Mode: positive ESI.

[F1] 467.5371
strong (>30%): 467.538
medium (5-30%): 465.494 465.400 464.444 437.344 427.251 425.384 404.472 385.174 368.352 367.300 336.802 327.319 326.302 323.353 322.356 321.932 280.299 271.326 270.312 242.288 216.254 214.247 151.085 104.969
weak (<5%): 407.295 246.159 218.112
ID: Best ion formula, uncertain: C32H68N+. What was isolated is the M+1 isotope of that ion. RT 632 s.

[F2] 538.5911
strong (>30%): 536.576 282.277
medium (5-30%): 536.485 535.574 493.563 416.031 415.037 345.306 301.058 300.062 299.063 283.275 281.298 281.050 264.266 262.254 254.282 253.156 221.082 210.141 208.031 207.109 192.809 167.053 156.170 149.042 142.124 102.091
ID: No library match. Ranked ion formulas (unconfirmed): C36H76NO+, score 0.29. RT 693 s.

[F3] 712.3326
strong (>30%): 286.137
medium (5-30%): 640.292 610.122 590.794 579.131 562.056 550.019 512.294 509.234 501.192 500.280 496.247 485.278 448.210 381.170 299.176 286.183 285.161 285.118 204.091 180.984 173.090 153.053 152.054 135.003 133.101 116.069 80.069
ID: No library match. Formula: undetermined. Fragments with one fitting formula: 133.101 C10H13+, 116.069 C5H10NO2+. RT 162 s.

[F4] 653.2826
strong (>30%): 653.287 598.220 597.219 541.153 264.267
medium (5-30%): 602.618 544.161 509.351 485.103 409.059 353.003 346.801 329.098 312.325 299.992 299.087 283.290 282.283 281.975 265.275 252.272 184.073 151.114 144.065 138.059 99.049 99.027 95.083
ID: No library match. Formula: undetermined. Precursor loses C4H8 to 597.219. Fragments with one fitting formula: 144.065 C6H10NO3+. RT 556 s.

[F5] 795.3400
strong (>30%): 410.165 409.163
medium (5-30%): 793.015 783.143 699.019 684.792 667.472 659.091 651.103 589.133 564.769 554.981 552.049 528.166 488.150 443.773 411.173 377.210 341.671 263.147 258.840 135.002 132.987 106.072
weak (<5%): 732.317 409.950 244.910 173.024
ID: Best ion formula, uncertain: C44H52NaO12+. Another ion of the same compound would help confirm this. Confidence 0.53. RT 338 s.

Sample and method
Organism listed for the study: Homo sapiens
Mass spectrometer: maXis
Preparation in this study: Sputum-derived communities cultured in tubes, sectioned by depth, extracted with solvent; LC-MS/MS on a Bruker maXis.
Material: sputum culture section
Treatment: tobramycin
Dataset: 3D WinCF Tubes
MassIVE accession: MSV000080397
